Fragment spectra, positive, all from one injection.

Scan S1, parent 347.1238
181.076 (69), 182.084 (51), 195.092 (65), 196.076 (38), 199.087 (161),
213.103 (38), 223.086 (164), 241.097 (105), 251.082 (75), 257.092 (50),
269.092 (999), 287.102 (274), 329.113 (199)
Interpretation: C17H19N2O6+; most likely C17H18N2O6 as [M+H]+. No structure assigned. (p = 0.83). RT 8.4 min.
Peak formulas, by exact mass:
- m/z 181.076 C12H9N2+
- m/z 195.092 C13H11N2+
- m/z 199.087 C12H11N2O+
- m/z 223.086 C14H11N2O+
- m/z 241.097 C14H13N2O2+
- m/z 251.082 C15H11N2O2+ (C2H8O4 lost)
- m/z 257.092 C14H13N2O3+ (C3H6O3 lost)
- m/z 269.092 C15H13N2O3+ (C2H6O3 lost)
- m/z 287.102 C15H15N2O4+ (C2H4O2 lost)
- m/z 329.113 C17H17N2O5+ (H2O lost)
Candidates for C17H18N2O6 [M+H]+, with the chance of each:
- 0.12 COC(=O)C(O)C(O)c1cc2c([nH]c3ccccc32)c(C(O)CO)n1 (in silico)
- 0.88 not listed

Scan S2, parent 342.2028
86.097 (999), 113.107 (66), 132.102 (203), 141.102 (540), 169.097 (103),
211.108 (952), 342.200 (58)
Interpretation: Tentative composition C16H28N3O5+. (p = 0.82). RT 8.4 min.
Peak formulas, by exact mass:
- m/z 86.097 C5H12N+
- m/z 113.107 C6H13N2+
- m/z 132.102 C6H14NO2+
- m/z 141.102 C7H13N2O+
- m/z 169.097 C8H13N2O2+
- m/z 211.108 C10H15N2O3+
- m/z 342.200 precursor

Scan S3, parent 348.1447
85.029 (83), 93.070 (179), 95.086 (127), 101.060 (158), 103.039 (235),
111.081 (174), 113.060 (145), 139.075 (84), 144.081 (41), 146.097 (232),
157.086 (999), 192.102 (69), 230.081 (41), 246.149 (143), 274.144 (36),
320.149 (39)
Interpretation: Candidate ion formulas, none certain: C18H22NO6+ (100% of fragment height). Assuming C18H22NO6+: assigned ions: 246.149 C15H20NO2+, 230.081 C13H12NO3+, 192.102 C11H14NO2+, 157.086 C8H13O3+, 146.097 C10H12N+, 144.081 C10H10N+, 139.075 C8H11O2+, 113.060 C6H9O2+, 111.081 C7H11O+, 103.039 C4H7O3+, 101.060 C5H9O2+, 95.086 C7H11+, 93.070 C7H9+, 85.029 C4H5O2+. RT 9.0 min.

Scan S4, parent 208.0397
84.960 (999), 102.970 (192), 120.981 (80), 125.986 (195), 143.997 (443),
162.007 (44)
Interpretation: Probably not a sample metabolite as such: calcium adduct ion, CaC7H10N3O2+. (p = 0.80). RT 8.2 min.

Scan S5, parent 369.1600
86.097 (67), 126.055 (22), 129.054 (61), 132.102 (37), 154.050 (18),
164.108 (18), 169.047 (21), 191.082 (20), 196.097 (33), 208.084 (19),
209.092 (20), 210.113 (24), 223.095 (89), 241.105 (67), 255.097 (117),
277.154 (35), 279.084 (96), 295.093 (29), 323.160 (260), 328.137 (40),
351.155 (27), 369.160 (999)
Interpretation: Fragments with one fitting formula: 164.108 C10H14NO+, 154.050 C7H8NO3+, 86.097 C5H12N+. Commonly read as 86.097 (leucine or isoleucine immonium), though other structures fit. RT 8.1 min.

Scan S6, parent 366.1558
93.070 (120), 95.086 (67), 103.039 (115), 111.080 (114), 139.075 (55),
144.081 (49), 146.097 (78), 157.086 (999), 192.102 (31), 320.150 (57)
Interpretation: Candidate ion formulas, none certain: C18H24NO7+ (95% of fragment height). Assuming C18H24NO7+: peaks explained: 320.150 C17H22NO5+, 157.086 C8H13O3+, 146.097 C10H12N+, 144.081 C10H10N+, 139.075 C8H11O2+, 111.080 C7H11O+, 103.039 C4H7O3+, 95.086 C7H11+, 93.070 C7H9+. RT 8.4 min.

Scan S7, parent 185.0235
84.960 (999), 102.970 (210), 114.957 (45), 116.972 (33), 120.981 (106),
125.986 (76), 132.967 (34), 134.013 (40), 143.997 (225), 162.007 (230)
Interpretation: Probably not a sample metabolite as such: calcium adduct ion, CaC5H9N2O3+. (p = 0.93). RT 8.2 min.

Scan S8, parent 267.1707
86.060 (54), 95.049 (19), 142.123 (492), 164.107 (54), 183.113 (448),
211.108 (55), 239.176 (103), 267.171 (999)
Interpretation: Mass differences fit CO to 239.176, C4H8 to 211.108. Candidate ion formulas, none certain: C14H23N2O3+ (81% of fragment height). The first would be C14H22N2O3 as [M+H]+. Assuming C14H23N2O3+: main product ions: 239.176 C13H23N2O2+, 211.108 C10H15N2O3+, 183.113 C9H15N2O2+, 164.107 C10H14NO+, 142.123 C8H16NO+, 86.060 C4H8NO+. RT 9.1 min.

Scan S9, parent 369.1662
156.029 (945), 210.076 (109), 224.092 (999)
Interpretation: C17H25N2O7+; most likely C17H24N2O7 as [M+H]+. No structure assigned. (p = 0.71). RT 8.5 min.
Peak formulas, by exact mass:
- m/z 156.029 C6H6NO4+
- m/z 210.076 C10H12NO4+
- m/z 224.092 C11H14NO4+
Candidates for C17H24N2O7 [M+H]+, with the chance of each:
- 0.09 COC(=O)C1=C(C)NC(C)=C(C(=O)OC)C1C(=O)OCC(=O)NC(C)C
- 0.09 CCOC(=O)C1C(C)=NC(C)=C(C(=O)O)C1C(=O)OCC(=O)NC(C)C (in silico)
- 0.04 CCCNC(=O)COC(=O)C1C(C(=O)OC)=C(C)N=C(C)C1C(=O)OC
- 0.04 COC(=O)C1=C(C)N=C(C)C(C(=O)OC)C1C(=O)OCC(=O)NC(C)C
- 0.04 CCOC(=O)C1=C(C)NC(C)=C(C(=O)OCC)C1C(=O)OCC(=O)NC
- 0.70 not listed

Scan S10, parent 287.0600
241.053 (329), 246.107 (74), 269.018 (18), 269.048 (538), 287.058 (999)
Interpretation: Tentative composition C15H12ClN2O2+. (p = 0.80). RT 8.1 min.
Peak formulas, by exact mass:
- m/z 241.053 C14H10ClN2+ (CH2O2 lost)
- m/z 269.048 C15H10ClN2O+ (H2O lost)
- m/z 287.058 precursor

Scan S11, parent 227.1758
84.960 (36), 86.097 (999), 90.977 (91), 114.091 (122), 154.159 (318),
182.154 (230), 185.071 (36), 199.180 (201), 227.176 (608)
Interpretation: [M+H]+ of C12H22N2O2; a weak lead is Cyclo(L-leucyl-leucyl), CC(C)CC1NC(=O)C(CC(C)C)NC1=O or something close to it. (p = 0.50). RT 8.5 min.
Peak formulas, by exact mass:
- m/z 86.097 C5H12N+
- m/z 114.091 C6H12NO+
- m/z 154.159 C10H20N+ (C2H3NO2 lost)
- m/z 182.154 C11H20NO+ (CH3NO lost)
- m/z 199.180 C11H23N2O+ (CO lost)
- m/z 227.176 precursor
Candidates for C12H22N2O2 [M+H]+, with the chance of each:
- 0.50 Cyclo(L-leucyl-leucyl), CC(C)CC1NC(=O)C(CC(C)C)NC1=O
- 0.04 Cyclo-(Leu-Ile), CCC(C)C1N=C(O)C(CC(C)C)N=C1O
- 0.46 not listed

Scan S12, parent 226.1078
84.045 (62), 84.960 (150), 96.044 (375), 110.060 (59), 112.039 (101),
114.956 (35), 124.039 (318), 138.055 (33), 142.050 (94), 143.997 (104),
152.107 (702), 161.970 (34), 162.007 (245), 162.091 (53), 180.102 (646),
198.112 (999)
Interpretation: C11H16NO4+; most likely C11H15NO4 as [M+H]+. No structure assigned. Class: Carboxylic acids and derivatives. (p = 0.89). RT 8.7 min.
Peak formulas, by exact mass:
- m/z 84.045 C4H6NO+
- m/z 96.044 C5H6NO+
- m/z 110.060 C6H8NO+
- m/z 112.039 C5H6NO2+
- m/z 124.039 C6H6NO2+
- m/z 142.050 C6H8NO3+ (C5H8O lost)
- m/z 152.107 C9H14NO+ (C2H2O3 lost)
- m/z 162.091 C10H12NO+ (CH2O2 + H2O lost)
- m/z 180.102 C10H14NO2+ (CH2O2 lost)
- m/z 198.112 C10H16NO3+ (CO lost)
Candidates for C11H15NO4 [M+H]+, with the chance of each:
- 0.15 CC(C)CC(C(=O)O)N(C=O)c1ccco1 (in silico)
- 0.85 not listed

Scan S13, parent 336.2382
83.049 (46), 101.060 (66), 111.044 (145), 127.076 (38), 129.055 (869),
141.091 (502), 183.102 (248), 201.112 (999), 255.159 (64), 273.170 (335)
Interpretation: Tentative composition C16H34NO6+. (p = 0.61). RT 8.1 min.
Peak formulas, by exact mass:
- m/z 83.049 C5H7O+
- m/z 101.060 C5H9O2+
- m/z 111.044 C6H7O2+
- m/z 129.055 C6H9O3+
- m/z 141.091 C8H13O2+
- m/z 183.102 C10H15O3+
- m/z 255.159 C14H23O4+ (C2H11NO2 lost)
- m/z 273.170 C14H25O5+ (C2H9NO lost)

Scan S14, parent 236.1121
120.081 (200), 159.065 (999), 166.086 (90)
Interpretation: Tentative composition C9H18NO6+. This scan alone may not settle the call. (p = 0.90). RT 8.8 min.
Peak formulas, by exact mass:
- m/z 159.065 C7H11O4+ (C2H7NO2 lost)

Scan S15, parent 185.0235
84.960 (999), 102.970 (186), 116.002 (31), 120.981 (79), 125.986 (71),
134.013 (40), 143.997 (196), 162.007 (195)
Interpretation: Probably not a sample metabolite as such: calcium adduct ion, CaC5H9N2O3+. (p = 0.93). RT 8.8 min.

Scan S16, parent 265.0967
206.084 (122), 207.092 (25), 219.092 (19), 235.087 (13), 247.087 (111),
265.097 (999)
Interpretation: Likely Perlolyrine, OCc1ccc(-c2nccc3c2[nH]c2ccccc23)o1 (C16H12N2O2, [M+H]+). (p = 0.73). RT 8.0 min.
Peak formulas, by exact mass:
- m/z 206.084 C14H10N2+•
- m/z 207.092 C14H11N2+ (C2H2O2 lost)
- m/z 219.092 C15H11N2+ (CH2O2 lost)
- m/z 235.087 C15H11N2O+ (CH2O lost)
- m/z 247.087 C16H11N2O+ (H2O lost)
- m/z 265.097 precursor
Candidates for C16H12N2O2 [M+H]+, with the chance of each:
- 0.73 Perlolyrine, OCc1ccc(-c2nccc3c2[nH]c2ccccc23)o1
- 0.27 not listed

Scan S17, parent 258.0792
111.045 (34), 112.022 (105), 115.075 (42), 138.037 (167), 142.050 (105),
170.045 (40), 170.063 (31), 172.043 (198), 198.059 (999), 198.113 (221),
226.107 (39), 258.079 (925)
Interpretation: Tentative composition C11H16NO4S+. (p = 0.64). RT 8.0 min.
Peak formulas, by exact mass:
- m/z 112.022 C5H6NS+
- m/z 115.075 C6H11O2+
- m/z 138.037 C7H8NS+
- m/z 142.050 C6H8NO3+
- m/z 170.045 C7H8NO4+ (C4H8S lost)
- m/z 172.043 C7H10NO2S+ (C4H6O2 lost)
- m/z 198.059 C9H12NO2S+ (C2H4O2 lost)
- m/z 198.113 C10H16NO3+ (COS lost)
- m/z 258.079 precursor

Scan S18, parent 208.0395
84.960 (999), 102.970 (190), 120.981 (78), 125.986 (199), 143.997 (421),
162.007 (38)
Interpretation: Probably not a sample metabolite as such: calcium adduct ion, CaC7H10N3O2+. (p = 0.80). RT 8.6 min.

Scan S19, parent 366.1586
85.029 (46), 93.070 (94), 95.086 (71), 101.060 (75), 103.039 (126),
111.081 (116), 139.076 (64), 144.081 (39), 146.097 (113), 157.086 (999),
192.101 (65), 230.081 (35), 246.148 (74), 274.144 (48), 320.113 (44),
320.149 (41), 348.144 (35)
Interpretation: Fragments with one fitting formula: 157.086 C8H13O3+, 146.097 C10H12N+, 111.081 C7H11O+, 103.039 C4H7O3+, 101.060 C5H9O2+, 95.086 C7H11+, 93.070 C7H9+. Candidate ion formulas, none certain: C18H25ClN3O3+ (80% of fragment height). RT 9.0 min.

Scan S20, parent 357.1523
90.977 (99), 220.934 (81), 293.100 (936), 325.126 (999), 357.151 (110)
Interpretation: C15H26NaO8+; most likely C15H26O8 as [M+Na]+. No structure assigned. (p = 0.79). RT 9.1 min.
Peak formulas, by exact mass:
- m/z 325.126 C14H22NaO7+ (CH4O lost)
- m/z 357.151 precursor

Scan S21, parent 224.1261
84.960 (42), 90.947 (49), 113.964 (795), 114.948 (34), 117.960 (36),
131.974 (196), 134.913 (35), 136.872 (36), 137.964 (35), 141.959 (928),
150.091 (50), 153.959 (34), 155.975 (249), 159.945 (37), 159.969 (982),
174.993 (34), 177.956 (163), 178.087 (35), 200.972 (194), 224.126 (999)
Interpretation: Reads as inorganic or metal-containing ion. (p = 0.80). RT 8.1 min.

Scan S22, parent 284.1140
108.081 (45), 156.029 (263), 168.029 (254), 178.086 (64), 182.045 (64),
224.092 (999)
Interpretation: C13H18NO6+; most likely C13H17NO6 as [M+H]+. No structure assigned. (p = 0.72). RT 8.7 min.
Peak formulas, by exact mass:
- m/z 108.081 C7H10N+
- m/z 156.029 C6H6NO4+
- m/z 168.029 C7H6NO4+
- m/z 178.086 C10H12NO2+
- m/z 182.045 C8H8NO4+
- m/z 224.092 C11H14NO4+ (C2H4O2 lost)
Candidates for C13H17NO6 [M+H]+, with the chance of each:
- 0.12 COC(=O)C(CC(C)C)NC(=O)c1cc(=O)c(O)co1 (in silico)
- 0.88 not listed

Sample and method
Source: Serratia plymuthica
MS platform: Q-Exactive
Preparation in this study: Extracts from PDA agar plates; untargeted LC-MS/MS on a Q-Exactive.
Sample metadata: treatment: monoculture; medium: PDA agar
Study: Fusarium - Serratia Interaction
